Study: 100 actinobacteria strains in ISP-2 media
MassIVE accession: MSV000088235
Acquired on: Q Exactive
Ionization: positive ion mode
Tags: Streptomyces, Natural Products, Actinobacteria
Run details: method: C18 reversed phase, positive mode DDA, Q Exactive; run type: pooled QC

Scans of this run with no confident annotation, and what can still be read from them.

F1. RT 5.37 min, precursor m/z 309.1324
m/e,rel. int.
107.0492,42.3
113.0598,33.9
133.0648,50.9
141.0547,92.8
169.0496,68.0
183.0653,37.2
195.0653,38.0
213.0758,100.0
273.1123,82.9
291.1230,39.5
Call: Tentative composition C16H21O6+.
Annotated peaks: 107.0492: C7H7O+ | 113.0598: C6H9O2+ | 133.0648: C9H9O+ | 141.0547: C7H9O3+ | 169.0496: C8H9O4+ | 183.0653: C9H11O4+ | 195.0653: C10H11O4+ | 213.0758: C10H13O5+ (loss of C6H8O) | 273.1123: C16H17O4+ (loss of 2 H2O) | 291.1230: C16H19O5+ (loss of H2O)

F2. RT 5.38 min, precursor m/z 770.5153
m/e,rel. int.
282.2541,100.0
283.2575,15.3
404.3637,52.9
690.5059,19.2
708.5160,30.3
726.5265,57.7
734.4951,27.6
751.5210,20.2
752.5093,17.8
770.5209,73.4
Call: Mass differences fit 2 H2O to 734.4951, CO2 to 726.5265. Formula: undetermined. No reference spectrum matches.

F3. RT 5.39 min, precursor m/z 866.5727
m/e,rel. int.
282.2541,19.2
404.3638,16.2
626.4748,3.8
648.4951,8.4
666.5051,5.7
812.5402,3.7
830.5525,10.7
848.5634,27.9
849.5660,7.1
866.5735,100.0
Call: Mass differences fit H2O to 848.5634, 2 H2O to 830.5525, 3 H2O to 812.5402. Formula: undetermined. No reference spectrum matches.

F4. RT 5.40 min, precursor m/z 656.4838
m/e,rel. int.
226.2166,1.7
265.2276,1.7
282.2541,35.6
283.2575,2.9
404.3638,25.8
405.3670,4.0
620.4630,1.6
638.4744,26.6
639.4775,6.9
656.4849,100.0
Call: Tentative composition C35H66N3O8+.
Annotated peaks: 226.2166: C14H28NO+ | 265.2276: C16H29N2O+ | 282.2541: C16H32N3O+ | 404.3638: C25H46N3O+ | 620.4630: C35H62N3O6+ (loss of 2 H2O) | 638.4744: C35H64N3O7+ (loss of H2O) | 656.4849: C35H66N3O8+ (precursor)

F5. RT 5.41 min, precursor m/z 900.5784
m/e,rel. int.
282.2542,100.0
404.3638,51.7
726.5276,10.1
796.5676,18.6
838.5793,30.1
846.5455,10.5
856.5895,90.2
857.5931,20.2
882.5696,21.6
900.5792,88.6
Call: Mass differences fit H2O to 882.5696, CO2 to 856.5895, 3 H2O to 846.5455. Formula: undetermined. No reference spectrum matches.

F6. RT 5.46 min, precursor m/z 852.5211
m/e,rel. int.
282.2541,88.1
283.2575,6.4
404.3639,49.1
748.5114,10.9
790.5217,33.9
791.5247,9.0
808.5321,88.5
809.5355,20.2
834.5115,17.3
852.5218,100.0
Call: Mass differences fit H2O to 834.5115, CO2 to 808.5321. Formula: undetermined. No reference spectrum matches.

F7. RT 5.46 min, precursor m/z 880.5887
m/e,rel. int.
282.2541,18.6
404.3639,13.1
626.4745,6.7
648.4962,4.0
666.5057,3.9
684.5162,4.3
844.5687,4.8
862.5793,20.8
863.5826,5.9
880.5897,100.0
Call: Mass differences fit H2O to 862.5793, 2 H2O to 844.5687. Formula: undetermined. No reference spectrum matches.

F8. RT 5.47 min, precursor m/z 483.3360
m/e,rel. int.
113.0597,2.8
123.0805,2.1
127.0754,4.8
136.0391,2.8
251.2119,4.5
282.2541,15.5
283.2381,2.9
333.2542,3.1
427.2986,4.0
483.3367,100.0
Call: Ranked ion formulas (unconfirmed): C25H47N4O3S+ (92% of fragment height). The first would be C25H46N4O3S as [M+H]+. If C25H47N4O3S+: fragment formulas: 427.2986 C23H43N2O3S+, 333.2542 C20H33N2O2+, 283.2381 C16H31N2O2+, 282.2541 C16H32N3O+, 251.2119 C15H27N2O+, 136.0391 C7H6NO2+, 127.0754 C7H11O2+, 123.0805 C8H11O+, 113.0597 C6H9O2+. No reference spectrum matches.
